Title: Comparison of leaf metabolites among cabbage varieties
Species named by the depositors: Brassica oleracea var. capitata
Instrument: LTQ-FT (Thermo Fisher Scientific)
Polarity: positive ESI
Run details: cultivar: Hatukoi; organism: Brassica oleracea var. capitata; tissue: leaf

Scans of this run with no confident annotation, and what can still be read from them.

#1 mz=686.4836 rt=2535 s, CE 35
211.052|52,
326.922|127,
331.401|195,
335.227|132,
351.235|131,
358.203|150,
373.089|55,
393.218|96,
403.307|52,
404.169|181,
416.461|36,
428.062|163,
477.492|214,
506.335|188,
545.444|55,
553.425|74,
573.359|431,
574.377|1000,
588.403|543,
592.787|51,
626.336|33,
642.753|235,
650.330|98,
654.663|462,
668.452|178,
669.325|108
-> Tentative composition C38H70O8P+. The selected precursor is its M+1 isotope peak.

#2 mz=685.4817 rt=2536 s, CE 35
233.238|97,
241.143|65 C13H21O4+,
243.288|80,
261.213|27,
273.232|154,
313.100|92,
317.110|127,
330.909|71,
333.320|157,
359.143|147,
371.904|27,
392.936|80,
427.157|72,
429.087|37,
473.267|166 C24H42O7P+,
531.513|42 C36H67O2+,
551.494|194,
569.361|74 C31H54O7P+,
571.312|64,
573.395|794 C31H58O7P+,
587.409|1000 C32H60O7P+ (C6H10O lost),
605.704|80,
641.133|55,
652.491|65,
653.274|78,
658.057|82,
667.445|408,
668.418|85
-> Tentative composition C38H70O8P+. This scan alone may not settle the call.

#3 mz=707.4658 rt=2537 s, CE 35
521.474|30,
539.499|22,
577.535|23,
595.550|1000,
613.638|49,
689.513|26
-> Tentative composition C38H69NaO8P+. This ion alone may not settle the call. Some main peaks are unassigned, so the spectrum may be mixed.

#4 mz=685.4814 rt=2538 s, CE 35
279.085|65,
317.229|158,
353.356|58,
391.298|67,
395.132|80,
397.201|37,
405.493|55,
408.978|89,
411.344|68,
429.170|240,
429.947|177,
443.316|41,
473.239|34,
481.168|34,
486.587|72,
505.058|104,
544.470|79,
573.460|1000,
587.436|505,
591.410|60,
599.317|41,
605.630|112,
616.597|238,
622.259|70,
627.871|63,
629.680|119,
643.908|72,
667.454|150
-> Tentative composition C38H70O8P+. This scan alone may not settle the call.

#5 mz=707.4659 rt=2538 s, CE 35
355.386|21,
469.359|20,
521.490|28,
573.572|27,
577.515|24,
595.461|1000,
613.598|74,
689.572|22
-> Tentatively the lipid PA 35:3 (C38H69O8P, [M+Na]+). This ion alone may not settle the call.

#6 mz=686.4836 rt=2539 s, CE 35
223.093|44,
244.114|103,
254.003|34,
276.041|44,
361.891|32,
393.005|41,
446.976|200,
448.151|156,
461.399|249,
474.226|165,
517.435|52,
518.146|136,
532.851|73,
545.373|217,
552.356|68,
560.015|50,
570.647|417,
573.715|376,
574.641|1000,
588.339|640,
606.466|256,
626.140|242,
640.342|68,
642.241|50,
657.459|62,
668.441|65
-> Tentative composition C38H70O8P+. The selected precursor is its M+1 isotope peak.

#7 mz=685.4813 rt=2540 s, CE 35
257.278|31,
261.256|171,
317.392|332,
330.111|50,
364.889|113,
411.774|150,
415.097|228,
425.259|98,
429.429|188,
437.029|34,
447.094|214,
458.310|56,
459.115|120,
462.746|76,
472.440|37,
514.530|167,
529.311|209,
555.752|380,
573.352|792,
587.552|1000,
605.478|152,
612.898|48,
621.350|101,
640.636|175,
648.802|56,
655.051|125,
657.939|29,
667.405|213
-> Tentative composition C38H70O8P+. This scan alone may not settle the call. Some main peaks are unassigned, so the spectrum may be mixed.

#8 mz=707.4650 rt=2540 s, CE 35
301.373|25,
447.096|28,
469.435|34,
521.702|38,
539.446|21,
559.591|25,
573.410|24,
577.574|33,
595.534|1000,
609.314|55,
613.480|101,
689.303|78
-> Tentative composition C38H69NaO8P+. This ion alone may not settle the call. Some main peaks are unassigned, so the spectrum may be mixed.
